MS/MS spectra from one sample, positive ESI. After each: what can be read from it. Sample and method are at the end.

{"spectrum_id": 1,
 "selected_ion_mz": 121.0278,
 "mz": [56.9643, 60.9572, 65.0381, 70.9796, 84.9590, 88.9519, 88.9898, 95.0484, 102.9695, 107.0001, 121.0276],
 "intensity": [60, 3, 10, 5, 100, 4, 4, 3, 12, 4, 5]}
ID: Reads as calcium adduct ion (CaCH9N2O2+). Confidence 0.88. RT = 231 s

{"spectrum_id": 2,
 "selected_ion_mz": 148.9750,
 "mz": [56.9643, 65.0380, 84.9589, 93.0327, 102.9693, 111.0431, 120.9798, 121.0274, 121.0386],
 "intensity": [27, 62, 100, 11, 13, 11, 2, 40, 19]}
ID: Likely inorganic or metal-containing ion. A better scan would help confirm this. Confidence 0.78. RT = 232 s

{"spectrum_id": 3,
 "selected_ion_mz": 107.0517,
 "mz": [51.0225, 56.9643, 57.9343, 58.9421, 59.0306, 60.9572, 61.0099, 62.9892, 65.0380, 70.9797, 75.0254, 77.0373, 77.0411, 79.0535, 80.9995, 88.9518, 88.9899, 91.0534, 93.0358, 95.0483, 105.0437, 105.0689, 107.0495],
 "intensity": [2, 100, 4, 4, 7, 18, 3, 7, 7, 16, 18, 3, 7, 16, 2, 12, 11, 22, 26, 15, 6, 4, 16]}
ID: Losses from the precursor: CH4O to 75.0254. Best ion formula, uncertain: C4H11OS+. The call may need more than this one scan. Much of the strong signal is not assigned to this ion. RT = 232 s

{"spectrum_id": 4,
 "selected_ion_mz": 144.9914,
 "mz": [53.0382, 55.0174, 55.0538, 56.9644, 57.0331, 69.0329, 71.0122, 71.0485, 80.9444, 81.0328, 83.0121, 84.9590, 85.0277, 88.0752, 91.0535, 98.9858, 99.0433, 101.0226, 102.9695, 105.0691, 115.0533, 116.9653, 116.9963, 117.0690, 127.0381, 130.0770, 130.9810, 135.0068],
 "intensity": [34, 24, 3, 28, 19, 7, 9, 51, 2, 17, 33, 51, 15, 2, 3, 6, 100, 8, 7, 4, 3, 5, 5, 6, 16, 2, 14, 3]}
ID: Fragments with one fitting formula: 83.0121 C4H3O2+, 71.0122 C3H3O2+. No formula scored well. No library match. RT = 232 s

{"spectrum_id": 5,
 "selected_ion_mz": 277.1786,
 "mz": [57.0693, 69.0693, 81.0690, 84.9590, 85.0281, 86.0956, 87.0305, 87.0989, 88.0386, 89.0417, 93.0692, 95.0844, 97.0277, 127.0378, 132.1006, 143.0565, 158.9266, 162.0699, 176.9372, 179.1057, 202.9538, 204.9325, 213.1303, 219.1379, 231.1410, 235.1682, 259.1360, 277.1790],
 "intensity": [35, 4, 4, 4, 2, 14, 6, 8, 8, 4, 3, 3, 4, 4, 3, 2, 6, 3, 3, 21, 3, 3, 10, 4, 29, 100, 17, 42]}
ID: Losses from the precursor: C2H2O to 235.1682. Fragments with one fitting formula: 86.0956 C5H12N+, 57.0693 C4H9+. No formula scored well. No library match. RT = 233 s

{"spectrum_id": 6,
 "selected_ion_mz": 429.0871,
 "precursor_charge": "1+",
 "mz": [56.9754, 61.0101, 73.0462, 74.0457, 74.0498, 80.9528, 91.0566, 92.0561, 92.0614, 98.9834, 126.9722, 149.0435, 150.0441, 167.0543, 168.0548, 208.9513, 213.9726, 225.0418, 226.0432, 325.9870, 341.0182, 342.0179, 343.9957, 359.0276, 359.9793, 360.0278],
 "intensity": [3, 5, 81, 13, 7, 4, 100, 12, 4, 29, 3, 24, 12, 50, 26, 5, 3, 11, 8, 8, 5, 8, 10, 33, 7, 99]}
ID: Likely siloxane background ion. A better scan would help confirm this. Confidence 0.93. RT = 233 s

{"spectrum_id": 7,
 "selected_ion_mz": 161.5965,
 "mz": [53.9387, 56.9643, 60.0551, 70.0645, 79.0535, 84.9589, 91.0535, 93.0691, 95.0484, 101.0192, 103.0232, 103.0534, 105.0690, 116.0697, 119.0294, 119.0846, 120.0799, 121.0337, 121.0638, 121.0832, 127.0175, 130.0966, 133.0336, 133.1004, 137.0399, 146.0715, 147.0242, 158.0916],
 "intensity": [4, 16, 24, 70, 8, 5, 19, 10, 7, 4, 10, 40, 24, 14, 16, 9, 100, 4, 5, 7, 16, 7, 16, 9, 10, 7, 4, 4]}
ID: No formula scored well. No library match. RT = 233 s

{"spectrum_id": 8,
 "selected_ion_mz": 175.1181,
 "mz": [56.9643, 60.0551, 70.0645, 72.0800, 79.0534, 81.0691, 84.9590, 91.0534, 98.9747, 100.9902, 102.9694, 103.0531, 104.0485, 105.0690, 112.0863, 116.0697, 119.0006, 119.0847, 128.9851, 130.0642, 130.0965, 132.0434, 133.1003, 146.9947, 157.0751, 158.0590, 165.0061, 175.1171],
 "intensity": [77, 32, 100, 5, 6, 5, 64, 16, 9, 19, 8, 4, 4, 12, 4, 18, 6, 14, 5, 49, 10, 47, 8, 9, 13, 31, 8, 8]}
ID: Losses from the precursor: CH3NO to 130.0965. The ion is C6H15N4O2+. A better scan would help confirm this. Much of the strong signal is not assigned to this ion. RT = 233 s

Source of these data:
Species: Homo sapiens
Instrument: Orbitrap Fusion Lumos
Material: plasma (NIST RM 8231 suite)
Method: C18 HSS T3, positive mode
Group: suite 2 material A
Extract: cold ethanol protein precipitation
Data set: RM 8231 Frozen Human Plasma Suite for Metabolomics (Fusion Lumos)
